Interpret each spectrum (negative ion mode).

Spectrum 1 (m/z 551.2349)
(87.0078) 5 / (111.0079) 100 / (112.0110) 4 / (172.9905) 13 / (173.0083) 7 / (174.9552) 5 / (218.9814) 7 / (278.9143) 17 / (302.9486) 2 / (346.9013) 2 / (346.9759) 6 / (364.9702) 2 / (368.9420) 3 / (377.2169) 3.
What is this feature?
Tentative composition C24H39O14-. CE 30.
Peaks:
m/z 173.0083 C6H5O6-
m/z 111.0079 C5H3O3-
m/z 87.0078 C3H3O3-

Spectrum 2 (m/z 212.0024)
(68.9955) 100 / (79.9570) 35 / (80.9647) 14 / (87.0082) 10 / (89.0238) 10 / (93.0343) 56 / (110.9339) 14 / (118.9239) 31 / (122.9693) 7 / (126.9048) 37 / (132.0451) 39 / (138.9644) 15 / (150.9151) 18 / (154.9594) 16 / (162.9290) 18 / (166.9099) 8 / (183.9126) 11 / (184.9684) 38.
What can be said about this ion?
Tentative composition C8H6NO4S-. Much of the strong signal is not assigned to this ion. CE 50.

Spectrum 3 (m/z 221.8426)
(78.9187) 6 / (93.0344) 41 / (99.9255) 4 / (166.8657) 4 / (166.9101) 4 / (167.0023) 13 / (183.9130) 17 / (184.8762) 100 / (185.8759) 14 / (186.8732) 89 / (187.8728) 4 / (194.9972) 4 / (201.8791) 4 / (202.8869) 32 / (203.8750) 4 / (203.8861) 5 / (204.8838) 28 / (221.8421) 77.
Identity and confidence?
Reads as inorganic or metal-containing ion. CE 50.

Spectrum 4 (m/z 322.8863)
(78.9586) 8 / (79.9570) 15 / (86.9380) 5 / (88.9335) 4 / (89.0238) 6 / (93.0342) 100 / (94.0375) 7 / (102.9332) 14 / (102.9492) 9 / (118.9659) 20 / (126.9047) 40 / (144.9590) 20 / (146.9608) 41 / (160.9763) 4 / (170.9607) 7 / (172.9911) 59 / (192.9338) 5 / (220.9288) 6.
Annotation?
Fragments with one fitting formula: 93.0342 C6H5O-, 89.0238 C3H5O3-. Possible markers: 93.0342 (phenolate). No confident formula. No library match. CE 50.

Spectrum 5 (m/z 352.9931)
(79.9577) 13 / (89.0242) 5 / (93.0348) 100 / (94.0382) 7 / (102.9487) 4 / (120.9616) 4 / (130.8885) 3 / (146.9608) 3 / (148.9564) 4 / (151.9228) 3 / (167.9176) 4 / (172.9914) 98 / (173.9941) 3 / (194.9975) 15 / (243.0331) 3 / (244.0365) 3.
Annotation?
Fragments with one fitting formula: 93.0348 C6H5O-, 89.0242 C3H5O3-. Possible markers: 93.0348 (phenolate). No confident formula. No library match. CE 50.

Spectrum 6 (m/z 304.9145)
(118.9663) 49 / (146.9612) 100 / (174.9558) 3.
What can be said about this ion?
Reads as inorganic or metal-containing ion. A better scan would help confirm this. CE 50.

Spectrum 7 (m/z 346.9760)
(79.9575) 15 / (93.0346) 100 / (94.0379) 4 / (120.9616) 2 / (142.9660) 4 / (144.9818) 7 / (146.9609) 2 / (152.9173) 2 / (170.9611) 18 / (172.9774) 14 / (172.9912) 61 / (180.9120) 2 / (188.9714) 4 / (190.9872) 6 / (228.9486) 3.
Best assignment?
Ranked ion formulas (unconfirmed): C9H7N4O7S2-, score 0.54. If C9H7N4O7S2-: assigned ions: 172.9912 C6H5O4S-, 170.9611 C2H3O7S-, 142.9660 CH3O6S-, 93.0346 C6H5O-. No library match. CE 50.

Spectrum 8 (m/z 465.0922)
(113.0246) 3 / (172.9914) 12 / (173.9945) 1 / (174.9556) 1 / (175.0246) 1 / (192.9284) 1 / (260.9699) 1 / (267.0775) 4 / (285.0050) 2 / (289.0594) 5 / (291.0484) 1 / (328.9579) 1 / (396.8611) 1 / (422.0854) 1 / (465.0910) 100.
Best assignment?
Precursor loses C6H8O6 to 289.0594. Fragments with one fitting formula: 113.0246 C5H5O3-. Possible markers: 113.0246 (hexuronic acid or hexose fragment). No confident formula. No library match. CE 20.

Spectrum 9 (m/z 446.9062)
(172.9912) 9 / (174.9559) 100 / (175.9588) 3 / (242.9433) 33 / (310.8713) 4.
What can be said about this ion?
Reads as inorganic or metal-containing ion. CE 25.

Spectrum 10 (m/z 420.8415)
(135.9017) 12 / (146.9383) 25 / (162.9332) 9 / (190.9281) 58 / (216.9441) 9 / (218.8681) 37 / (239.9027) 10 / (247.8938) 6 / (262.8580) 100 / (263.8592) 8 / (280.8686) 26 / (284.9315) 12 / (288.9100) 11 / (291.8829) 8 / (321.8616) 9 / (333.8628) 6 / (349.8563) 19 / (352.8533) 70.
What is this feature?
Reads as inorganic or metal-containing ion. CE 20.

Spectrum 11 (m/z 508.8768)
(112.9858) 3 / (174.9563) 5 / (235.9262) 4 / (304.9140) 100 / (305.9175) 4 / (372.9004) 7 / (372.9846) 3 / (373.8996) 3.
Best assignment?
Reads as inorganic or metal-containing ion. CE 20.

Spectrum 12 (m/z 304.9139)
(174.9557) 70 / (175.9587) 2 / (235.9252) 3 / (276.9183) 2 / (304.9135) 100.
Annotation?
Reads as inorganic or metal-containing ion. CE 10.

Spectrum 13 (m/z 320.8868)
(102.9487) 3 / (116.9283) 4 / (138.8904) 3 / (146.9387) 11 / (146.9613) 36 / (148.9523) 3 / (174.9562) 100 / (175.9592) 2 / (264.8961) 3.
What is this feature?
Reads as inorganic or metal-containing ion. CE 25.

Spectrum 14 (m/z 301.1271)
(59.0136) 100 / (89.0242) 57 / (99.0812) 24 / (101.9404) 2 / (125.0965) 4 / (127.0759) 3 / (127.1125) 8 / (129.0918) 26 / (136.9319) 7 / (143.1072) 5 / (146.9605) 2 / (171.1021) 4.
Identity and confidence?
Fragments with one fitting formula: 143.1072 C8H15O2-, 129.0918 C7H13O2-, 127.1125 C8H15O-, 99.0812 C6H11O-, 89.0242 C3H5O3-, 59.0136 C2H3O2-. Possible markers: 89.0242 (lactate). No confident formula. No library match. CE 50.

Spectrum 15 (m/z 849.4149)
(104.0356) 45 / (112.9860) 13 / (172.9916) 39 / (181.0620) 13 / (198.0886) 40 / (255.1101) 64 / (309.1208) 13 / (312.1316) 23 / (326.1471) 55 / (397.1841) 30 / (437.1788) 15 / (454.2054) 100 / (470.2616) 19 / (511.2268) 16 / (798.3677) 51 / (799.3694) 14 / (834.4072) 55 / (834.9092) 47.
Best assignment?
Fragments with one fitting formula: 104.0356 C3H6NO3-. No confident formula. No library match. CE 25.

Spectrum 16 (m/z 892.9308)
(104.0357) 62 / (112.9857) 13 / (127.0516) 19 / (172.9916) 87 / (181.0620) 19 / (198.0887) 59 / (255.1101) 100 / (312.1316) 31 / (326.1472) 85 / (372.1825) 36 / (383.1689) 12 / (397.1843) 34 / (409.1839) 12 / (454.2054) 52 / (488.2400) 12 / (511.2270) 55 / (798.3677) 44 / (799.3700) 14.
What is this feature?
Fragments with one fitting formula: 127.0516 C5H7N2O2-, 104.0357 C3H6NO3-. No confident formula. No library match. CE 30.

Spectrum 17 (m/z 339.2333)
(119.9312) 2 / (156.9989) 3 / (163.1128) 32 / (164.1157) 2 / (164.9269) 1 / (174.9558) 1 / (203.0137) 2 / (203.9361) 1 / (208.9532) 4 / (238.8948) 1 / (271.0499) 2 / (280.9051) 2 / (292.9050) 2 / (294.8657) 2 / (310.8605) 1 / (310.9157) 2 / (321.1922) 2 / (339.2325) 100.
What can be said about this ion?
[M-H]- of C23H32O2; best candidate, uncertain: 2,2`-Methylenebis(6-tert-butyl-p-cresol), Cc1cc(Cc2cc(C)cc(C(C)(C)C)c2O)c(O)c(C(C)(C)C)c1. Class: Benzene and substituted derivatives. CE 25.
Peaks:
m/z 339.2325 C23H31O2- (precursor)
m/z 163.1128 C11H15O-
Structure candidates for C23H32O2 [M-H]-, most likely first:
2,2`-Methylenebis(6-tert-butyl-p-cresol), Cc1cc(Cc2cc(C)cc(C(C)(C)C)c2O)c(O)c(C(C)(C)C)c1: 58%
Cc1cc(O)c(C(C)(C)C)cc1Cc1cc(C(C)(C)C)c(O)cc1C: 6%
CCC(C)(C)c1ccc(O)c(Cc2cc(C(C)(C)CC)ccc2O)c1: 5%
Cc1cc(C(C)(C)C)cc(Cc2cc(C(C)(C)C)cc(C)c2O)c1O: 5%
Cc1cc(C(C)(C)C)cc(O)c1Cc1c(C)cc(C(C)(C)C)cc1O: 4%
not listed: 22%

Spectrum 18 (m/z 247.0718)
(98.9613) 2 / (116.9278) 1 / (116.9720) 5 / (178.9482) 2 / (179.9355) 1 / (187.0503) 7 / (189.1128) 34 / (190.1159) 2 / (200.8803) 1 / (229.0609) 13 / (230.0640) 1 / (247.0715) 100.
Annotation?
Precursor loses H2O to 229.0609, C2H4O2 to 187.0503. No confident formula. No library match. CE 10.

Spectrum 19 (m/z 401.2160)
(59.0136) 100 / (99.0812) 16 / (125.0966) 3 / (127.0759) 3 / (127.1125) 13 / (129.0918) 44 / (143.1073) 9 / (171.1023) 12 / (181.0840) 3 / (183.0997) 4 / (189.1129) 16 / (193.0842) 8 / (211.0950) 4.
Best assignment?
Fragments with one fitting formula: 171.1023 C9H15O3-, 143.1073 C8H15O2-, 129.0918 C7H13O2-, 127.1125 C8H15O-, 99.0812 C6H11O-, 59.0136 C2H3O2-. No confident formula. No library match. CE 50.

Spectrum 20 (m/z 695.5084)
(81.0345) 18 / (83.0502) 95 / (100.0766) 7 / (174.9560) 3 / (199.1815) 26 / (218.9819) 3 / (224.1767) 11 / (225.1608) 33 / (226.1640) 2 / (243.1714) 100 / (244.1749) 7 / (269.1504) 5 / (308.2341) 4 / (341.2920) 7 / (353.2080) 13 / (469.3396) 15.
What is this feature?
Fragments with one fitting formula: 100.0766 C5H10NO-, 83.0502 C5H7O-, 81.0345 C5H5O-. No confident formula. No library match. CE 50.

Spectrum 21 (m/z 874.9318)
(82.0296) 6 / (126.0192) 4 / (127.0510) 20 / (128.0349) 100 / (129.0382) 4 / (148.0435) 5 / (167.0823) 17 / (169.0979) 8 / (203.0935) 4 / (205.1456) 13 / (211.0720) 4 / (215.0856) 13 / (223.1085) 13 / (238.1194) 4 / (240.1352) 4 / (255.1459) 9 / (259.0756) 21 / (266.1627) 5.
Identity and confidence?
Fragments with one fitting formula: 169.0979 C8H13N2O2-, 167.0823 C8H11N2O2-, 128.0349 C5H6NO3-, 127.0510 C5H7N2O2-, 82.0296 C4H4NO-. No confident formula. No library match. CE 50.

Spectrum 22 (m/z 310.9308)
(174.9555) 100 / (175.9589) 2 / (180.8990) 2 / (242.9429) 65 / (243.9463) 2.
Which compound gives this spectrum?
Reads as inorganic or metal-containing ion. CE 10.

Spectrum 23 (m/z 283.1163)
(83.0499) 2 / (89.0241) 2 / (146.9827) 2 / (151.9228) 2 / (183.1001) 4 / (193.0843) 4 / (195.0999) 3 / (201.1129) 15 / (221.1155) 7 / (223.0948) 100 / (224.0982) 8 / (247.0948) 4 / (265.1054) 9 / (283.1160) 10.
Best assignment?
Precursor loses C2H4O2 to 223.0948. No confident formula. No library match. CE 25.

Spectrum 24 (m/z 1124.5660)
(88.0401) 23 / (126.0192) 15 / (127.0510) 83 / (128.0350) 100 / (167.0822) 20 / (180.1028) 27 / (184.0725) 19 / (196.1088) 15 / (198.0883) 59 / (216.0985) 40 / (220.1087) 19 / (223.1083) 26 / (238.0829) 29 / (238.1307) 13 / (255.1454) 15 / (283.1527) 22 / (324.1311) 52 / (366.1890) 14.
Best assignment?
Fragments with one fitting formula: 167.0822 C8H11N2O2-, 128.0350 C5H6NO3-, 127.0510 C5H7N2O2-, 126.0192 C5H4NO3-, 88.0401 C3H6NO2-. No confident formula. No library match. CE 50.

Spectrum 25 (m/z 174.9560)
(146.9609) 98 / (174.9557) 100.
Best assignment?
Reads as inorganic or metal-containing ion. CE 10.

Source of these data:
Source given for the study: Homo sapiens
Title: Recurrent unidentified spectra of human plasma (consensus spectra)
